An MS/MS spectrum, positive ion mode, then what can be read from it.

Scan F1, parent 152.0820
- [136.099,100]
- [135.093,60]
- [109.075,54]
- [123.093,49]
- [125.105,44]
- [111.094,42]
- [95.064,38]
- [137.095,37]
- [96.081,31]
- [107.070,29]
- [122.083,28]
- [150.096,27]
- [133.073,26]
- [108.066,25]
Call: Tentative composition C7H10N3O+. Much of the strong signal is not assigned to this ion. Eluted at 728 s.

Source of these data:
Organism or sample type: Homo sapiens
Instrument: maXis
Extract: methanol-water (4:1)
Material: breast milk
Clinical group: healthy
Method: positive ESI, C18 RP-UPLC, maXis Impact, 10 uL injection
Accession: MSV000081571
